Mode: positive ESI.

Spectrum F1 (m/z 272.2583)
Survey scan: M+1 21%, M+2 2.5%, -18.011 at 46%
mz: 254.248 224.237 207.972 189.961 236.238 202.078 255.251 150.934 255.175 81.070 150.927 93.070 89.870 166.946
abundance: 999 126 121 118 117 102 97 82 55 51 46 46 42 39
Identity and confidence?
C16H34NO2+; most likely C16H33NO2 as [M+H]+. No structure assigned. A better scan would help confirm this. It comes off at 929 s. Energy setting: 25.
Fragment ions: 254.248: C16H32NO+ (loss of H2O) | 236.238: C16H30N+ (loss of 2 H2O) | 224.237: C15H30N+ (loss of CH4O2) | 93.070: C7H9+ (loss of C9H25NO2) | 81.070: C6H9+ (loss of C10H25NO2)

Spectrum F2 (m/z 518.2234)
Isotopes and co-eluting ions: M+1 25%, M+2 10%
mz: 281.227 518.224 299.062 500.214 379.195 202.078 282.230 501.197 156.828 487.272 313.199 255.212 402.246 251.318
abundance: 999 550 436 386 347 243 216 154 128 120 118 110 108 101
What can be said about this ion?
Mass differences fit NH3 to 501.197, H2O to 500.214. It comes off at 929 s. Energy setting: 25.

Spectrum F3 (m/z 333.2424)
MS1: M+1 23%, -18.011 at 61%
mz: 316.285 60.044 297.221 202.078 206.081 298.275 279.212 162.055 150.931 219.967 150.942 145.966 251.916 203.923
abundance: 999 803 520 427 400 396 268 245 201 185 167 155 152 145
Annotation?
Mass differences fit 2 H2O to 297.221, 3 H2O to 279.212. Small ions: 60.044 C2H6NO+. It comes off at 935 s. Energy setting: 25.

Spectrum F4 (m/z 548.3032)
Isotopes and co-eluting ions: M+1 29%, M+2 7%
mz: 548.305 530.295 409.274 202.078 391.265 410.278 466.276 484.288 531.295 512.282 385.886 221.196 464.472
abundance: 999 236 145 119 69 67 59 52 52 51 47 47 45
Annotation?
Mass differences fit 2 H2O to 512.282, CH2O2 + H2O to 484.288. It comes off at 941 s. Energy setting: 25.

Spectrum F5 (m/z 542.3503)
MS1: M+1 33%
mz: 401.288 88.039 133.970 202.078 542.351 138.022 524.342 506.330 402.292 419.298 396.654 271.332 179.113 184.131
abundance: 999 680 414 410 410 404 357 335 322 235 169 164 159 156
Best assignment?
Formula candidates: C29H52NO6S+ 0.76. The first would be C29H51NO6S as [M+H]+. If C29H52NO6S+: fragments: 524.342 C29H50NO5S+, 506.330 C29H48NO4S+, 419.298 C26H43O2S+, 401.288 C26H41OS+, 138.022 C3H8NO3S+, 88.039 C3H6NO2+. Mass differences fit 2 H2O to 506.330. It comes off at 956 s. Energy setting: 25.

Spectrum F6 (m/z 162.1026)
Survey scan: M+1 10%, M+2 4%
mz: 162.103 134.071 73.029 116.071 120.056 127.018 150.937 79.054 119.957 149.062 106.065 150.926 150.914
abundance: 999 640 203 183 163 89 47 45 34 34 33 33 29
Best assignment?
Best ion formula, uncertain: C9H12N3+. It comes off at 964 s. Energy setting: 25.
Fragment ions: 162.103: C9H12N3+ (precursor) | 134.071: C7H8N3+ (loss of C2H4) | 120.056: C6H6N3+ (loss of C3H6) | 106.065: C7H8N+ (loss of C2H4N2) | 79.054: C6H7+ (loss of C3H5N3)

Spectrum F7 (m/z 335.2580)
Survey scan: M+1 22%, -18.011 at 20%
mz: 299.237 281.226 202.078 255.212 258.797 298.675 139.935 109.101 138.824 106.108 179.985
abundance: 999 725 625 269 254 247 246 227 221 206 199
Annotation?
The ion is C21H35O3+. It comes off at 965 s. Energy setting: 25.

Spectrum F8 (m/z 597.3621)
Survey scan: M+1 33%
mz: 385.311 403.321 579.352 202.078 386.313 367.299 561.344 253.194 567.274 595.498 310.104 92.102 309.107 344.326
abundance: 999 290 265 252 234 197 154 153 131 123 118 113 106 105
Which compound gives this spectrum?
Best ion formula, uncertain: C32H53O10+. It comes off at 967 s. Energy setting: 25.
Fragment ions: 579.352: C32H51O9+ (loss of H2O) | 561.344: C32H49O8+ (loss of 2 H2O) | 403.321: C26H43O3+ (loss of C6H10O7) | 385.311: C26H41O2+ | 367.299: C26H39O+ | 310.104: C15H18O7+•

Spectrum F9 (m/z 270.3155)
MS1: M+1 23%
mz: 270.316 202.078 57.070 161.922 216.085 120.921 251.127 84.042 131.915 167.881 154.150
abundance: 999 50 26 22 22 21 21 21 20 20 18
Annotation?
Best ion formula, uncertain: C18H40N+. It comes off at 968 s. Energy setting: 25.

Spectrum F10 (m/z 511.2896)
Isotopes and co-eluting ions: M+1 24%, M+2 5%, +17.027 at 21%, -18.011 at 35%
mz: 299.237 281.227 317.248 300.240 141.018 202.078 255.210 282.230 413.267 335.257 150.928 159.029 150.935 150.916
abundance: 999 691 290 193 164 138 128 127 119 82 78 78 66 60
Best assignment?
Best ion formula, uncertain: C27H43O9+. Class: Steroids and steroid derivatives. It comes off at 970 s. Energy setting: 25.
Fragment ions: 413.267: C26H37O4+ (loss of CH6O5) | 335.257: C21H35O3+ (loss of C6H8O6) | 317.248: C21H33O2+ (loss of C6H10O7) | 299.237: C21H31O+ | 281.227: C21H29+ | 255.210: C19H27+ | 159.029: C6H7O5+ | 141.018: C6H5O4+

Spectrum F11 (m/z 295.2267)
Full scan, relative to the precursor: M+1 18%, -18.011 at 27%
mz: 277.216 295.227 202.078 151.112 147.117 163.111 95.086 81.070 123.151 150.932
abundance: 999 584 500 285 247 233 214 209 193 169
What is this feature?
The ion is C18H31O3+. It comes off at 971 s. Energy setting: 25.
Fragment ions: 295.227: C18H31O3+ (precursor) | 277.216: C18H29O2+ (loss of H2O) | 163.111: C11H15O+ (loss of C7H16O2) | 151.112: C10H15O+ (loss of C8H16O2) | 147.117: C11H15+ (loss of C7H16O3) | 95.086: C7H11+ | 81.070: C6H9+

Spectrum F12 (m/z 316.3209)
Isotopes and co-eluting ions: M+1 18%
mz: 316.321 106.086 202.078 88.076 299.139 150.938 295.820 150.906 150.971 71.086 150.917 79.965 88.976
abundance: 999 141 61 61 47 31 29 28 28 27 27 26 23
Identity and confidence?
Best ion formula, uncertain: C19H42NO2+. It comes off at 982 s. Energy setting: 25.

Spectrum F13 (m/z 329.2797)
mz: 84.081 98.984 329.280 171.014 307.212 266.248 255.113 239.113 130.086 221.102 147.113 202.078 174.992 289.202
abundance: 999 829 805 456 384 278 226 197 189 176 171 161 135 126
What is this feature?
C18H37N2O3+; most likely C18H36N2O3 as [M+H]+. No structure assigned. Much of the strong signal is not assigned to this ion. The spectrum may be mixed. It comes off at 988 s. Energy setting: 25.

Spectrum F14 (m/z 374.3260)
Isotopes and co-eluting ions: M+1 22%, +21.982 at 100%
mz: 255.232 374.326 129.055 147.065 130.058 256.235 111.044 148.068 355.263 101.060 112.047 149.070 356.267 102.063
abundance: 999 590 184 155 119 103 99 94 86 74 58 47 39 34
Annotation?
Best ion formula, uncertain: C21H44NO4+. It comes off at 990 s. Energy setting: 25.
Fragment ions: 374.326: C21H44NO4+ (precursor) | 255.232: C16H31O2+ (loss of C5H13NO2) | 147.065: C6H11O4+ | 129.055: C6H9O3+ | 111.044: C6H7O2+ | 101.060: C5H9O2+

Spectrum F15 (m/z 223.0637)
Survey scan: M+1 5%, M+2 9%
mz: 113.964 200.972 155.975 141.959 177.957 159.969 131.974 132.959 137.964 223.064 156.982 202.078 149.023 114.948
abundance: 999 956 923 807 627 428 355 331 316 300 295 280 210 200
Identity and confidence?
Reads as inorganic or metal-containing ion. It comes off at 991 s. Energy setting: 25.

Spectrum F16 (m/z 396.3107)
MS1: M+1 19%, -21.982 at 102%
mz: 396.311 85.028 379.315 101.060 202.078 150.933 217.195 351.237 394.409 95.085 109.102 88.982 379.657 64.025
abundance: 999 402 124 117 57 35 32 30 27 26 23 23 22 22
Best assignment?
Best ion formula, uncertain: C23H42NO4+. It comes off at 992 s. Energy setting: 25.
Fragment ions: 396.311: C23H42NO4+ (precursor) | 217.195: C16H25+ (loss of C7H17NO4) | 109.102: C8H13+ | 101.060: C5H9O2+ | 95.085: C7H11+ | 85.028: C4H5O2+

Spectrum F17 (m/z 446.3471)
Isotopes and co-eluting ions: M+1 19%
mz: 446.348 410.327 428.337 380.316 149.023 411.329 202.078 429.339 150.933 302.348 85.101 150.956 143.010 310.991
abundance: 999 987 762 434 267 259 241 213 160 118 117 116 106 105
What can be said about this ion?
Best ion formula, uncertain: C24H48NO6+. It comes off at 1003 s. Energy setting: 25.
Fragment ions: 446.348: C24H48NO6+ (precursor) | 428.337: C24H46NO5+ (loss of H2O) | 410.327: C24H44NO4+ (loss of 2 H2O) | 380.316: C23H42NO3+ (loss of CH6O3) | 149.023: C8H5O3+ | 85.101: C6H13+

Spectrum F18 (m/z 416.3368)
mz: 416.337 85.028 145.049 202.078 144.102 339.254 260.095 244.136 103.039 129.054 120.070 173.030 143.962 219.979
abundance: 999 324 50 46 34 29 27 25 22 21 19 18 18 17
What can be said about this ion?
Tentatively the lipid CAR 16:0;O (C23H45NO5, [M+H]+). The spectrum may be mixed. It comes off at 1008 s. Energy setting: 25.
Fragment ions: 416.337: C23H46NO5+ (precursor) | 339.254: C20H35O4+ (loss of C3H11NO) | 145.049: C6H9O4+ | 144.102: C7H14NO2+ | 129.054: C6H9O3+ | 103.039: C4H7O3+ | 85.028: C4H5O2+

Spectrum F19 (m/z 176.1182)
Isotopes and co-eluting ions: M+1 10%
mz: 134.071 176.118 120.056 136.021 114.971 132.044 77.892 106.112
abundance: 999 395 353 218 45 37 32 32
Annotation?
Best ion formula, uncertain: C10H14N3+. It comes off at 1030 s. Energy setting: 25.
Fragment ions: 176.118: C10H14N3+ (precursor) | 134.071: C7H8N3+ (loss of C3H6) | 120.056: C6H6N3+ (loss of C4H8)

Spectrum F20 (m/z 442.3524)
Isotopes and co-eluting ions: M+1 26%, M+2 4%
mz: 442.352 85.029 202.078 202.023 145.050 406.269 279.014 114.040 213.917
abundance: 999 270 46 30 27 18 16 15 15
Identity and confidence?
The ion is C25H48NO5+. A better scan would help confirm this. It comes off at 1031 s. Energy setting: 25.
Fragment ions: 442.352: C25H48NO5+ (precursor) | 145.050: C6H9O4+ | 85.029: C4H5O2+

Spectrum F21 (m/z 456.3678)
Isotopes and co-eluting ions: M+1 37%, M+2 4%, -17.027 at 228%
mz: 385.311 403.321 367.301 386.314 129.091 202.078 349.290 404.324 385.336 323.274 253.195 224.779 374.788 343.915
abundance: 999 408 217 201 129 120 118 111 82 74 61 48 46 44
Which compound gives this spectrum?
[M+NH4]+ of C26H46O5; probably CC(CCC(O)CCO)C1CCC2C3C(O)CC4CC(O)CCC4(C)C3CC(O)C12C or a near isomer. It comes off at 1034 s. Energy setting: 25.
Candidates for C26H46O5 [M+NH4]+, with the chance of each: CC(O)C(O)CCC(C)C1CCC2C3C(O)CC4CC(O)CCC4(C)C3CC(O)C12C, p=0.25 | CC(CCC(O)CCO)C1CCC2C3C(O)CC4CC(O)CCC4(C)C3CC(O)C12C, p=0.22 | CC(CC(O)CCCO)C1CCC2C3C(O)CC4CC(O)CCC4(C)C3CC(O)C12C, p=0.03 | none of these, p=0.50
Fragment ions: 403.321: C26H43O3+ (loss of 2 H2O + NH3) | 385.311: C26H41O2+ (loss of H9NO3) | 367.301: C26H39O+ (loss of H11NO4) | 323.274: C24H35+ (loss of C2H15NO5) | 129.091: C7H13O2+

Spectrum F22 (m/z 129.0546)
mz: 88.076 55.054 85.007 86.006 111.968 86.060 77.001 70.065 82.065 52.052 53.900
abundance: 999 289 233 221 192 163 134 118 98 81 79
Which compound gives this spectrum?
Small ions: 55.054 C4H7+. The spectrum may be mixed. It comes off at 1038 s. Energy setting: 25.

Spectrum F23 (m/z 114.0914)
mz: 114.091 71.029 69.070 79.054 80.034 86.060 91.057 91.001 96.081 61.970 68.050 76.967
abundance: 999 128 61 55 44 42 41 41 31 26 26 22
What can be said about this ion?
Best ion formula, uncertain: C6H12NO+. The spectrum may be mixed. It comes off at 1046 s. Energy setting: 25.

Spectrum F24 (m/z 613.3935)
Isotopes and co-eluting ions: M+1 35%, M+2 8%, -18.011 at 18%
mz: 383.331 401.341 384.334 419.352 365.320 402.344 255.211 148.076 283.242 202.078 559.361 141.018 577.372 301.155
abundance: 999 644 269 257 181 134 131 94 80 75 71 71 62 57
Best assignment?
[M+H]+ of C33H56O10; a weak lead is cholestane-3,7,12,25-tetrol-3-glucuronide, CC(CCCC(C)(C)O)C1CCC2C3C(O)CC4CC(OC5OC(C(=O)O)C(O)C(O)C5O)CCC4(C)C3CC(O)C12C or something close to it. It comes off at 1053 s. Energy setting: 25.
Fragment ions: 577.372: C33H53O8+ (loss of 2 H2O) | 559.361: C33H51O7+ (loss of 3 H2O) | 419.352: C27H47O3+ (loss of C6H10O7) | 401.341: C27H45O2+ | 383.331: C27H43O+ | 283.242: C21H31+ | 255.211: C19H27+ | 141.018: C6H5O4+

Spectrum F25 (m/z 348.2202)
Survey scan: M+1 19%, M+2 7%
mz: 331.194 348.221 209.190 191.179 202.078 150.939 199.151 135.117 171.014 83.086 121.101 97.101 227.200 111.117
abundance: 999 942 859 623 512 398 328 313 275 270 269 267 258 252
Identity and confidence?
Best ion formula, uncertain: C17H34NO4S+. It comes off at 1056 s. Energy setting: 25.
Fragment ions: 348.221: C17H34NO4S+ (precursor) | 331.194: C17H31O4S+ (loss of NH3) | 227.200: C14H27O2+ (loss of C3H7NO2S) | 209.190: C14H25O+ (loss of C3H9NO3S) | 199.151: C12H23S+ (loss of C5H11NO4) | 191.179: C14H23+ (loss of C3H11NO4S) | 135.117: C10H15+ | 121.101: C9H13+ | 111.117: C8H15+ | 97.101: C7H13+ | 83.086: C6H11+

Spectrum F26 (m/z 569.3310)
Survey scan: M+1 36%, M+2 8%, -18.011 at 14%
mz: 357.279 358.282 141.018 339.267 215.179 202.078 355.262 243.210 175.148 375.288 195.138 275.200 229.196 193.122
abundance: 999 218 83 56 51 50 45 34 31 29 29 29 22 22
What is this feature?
C30H49O10+; most likely C30H48O10 as [M+H]+. No structure assigned. It comes off at 1057 s. Energy setting: 25.
Candidates for C30H48O10 [M+H]+, with the chance of each: CC(CCC(=O)O)C1CCC2C3C(O)CC4CC(OC5OC(C(=O)O)C(O)C(O)C5O)CCC4(C)C3CCC12C, p=0.04 | chenodeoxycholoyl-24-O-(beta-glucuronate), CC(CCC(=O)OC1OC(C(=O)O)C(O)C(O)C1O)C1CCC2C3C(O)CC4CC(O)CCC4(C)C3CCC12C, p=0.03 | hyodeoxycholate 6-O-(beta-glucuronate), CC(CCC(=O)O)C1CCC2C3CC(OC4OC(C(=O)O)C(O)C(O)C4O)C4CC(O)CCC4(C)C3CCC12C, p=0.03 | none of these, p=0.90
Fragment ions: 357.279: C24H37O2+ | 355.262: C24H35O2+ | 339.267: C24H35O+ | 215.179: C16H23+ | 141.018: C6H5O4+

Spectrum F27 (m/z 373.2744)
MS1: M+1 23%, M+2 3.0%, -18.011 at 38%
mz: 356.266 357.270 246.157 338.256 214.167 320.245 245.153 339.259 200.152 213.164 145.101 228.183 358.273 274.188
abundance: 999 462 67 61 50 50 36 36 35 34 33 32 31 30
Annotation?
The ion is C24H37O3+. Much of the strong signal is not assigned to this ion. It comes off at 1059 s. Energy setting: 25.

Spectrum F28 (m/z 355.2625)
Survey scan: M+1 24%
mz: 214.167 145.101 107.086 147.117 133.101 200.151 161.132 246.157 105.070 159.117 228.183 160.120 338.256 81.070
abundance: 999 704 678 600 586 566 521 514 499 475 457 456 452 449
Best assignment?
Best ion formula, uncertain: C24H35O2+. Much of the strong signal is not assigned to this ion. It comes off at 1059 s. Energy setting: 25.

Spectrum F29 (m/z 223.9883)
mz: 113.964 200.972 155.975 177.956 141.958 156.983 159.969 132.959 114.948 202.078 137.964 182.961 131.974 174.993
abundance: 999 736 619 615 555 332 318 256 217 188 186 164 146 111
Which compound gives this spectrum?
Reads as inorganic or metal-containing ion. It comes off at 1068 s. Energy setting: 25.

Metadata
Source: Homo sapiens
Instrument: Thermo Fisher Scientific Orbitrap Fusion
Material: infant stool
Clinical group: maternal vitamin D sufficient (25-D >45 ng/mL)
Extract: methanol
This injection: sample source: Infant Stool MS Ionization; vitamin d status: High; chromatography: Reversed phase; Phenomenex Luna C18 (100 mm x 1 mm, 3-micron, 100 angstrom Pore)
Title: Maternal Vitamin D Status Influences Neuroactive Metabolites in Breast Milk and Shapes the Infant Gut Metabolome
Repository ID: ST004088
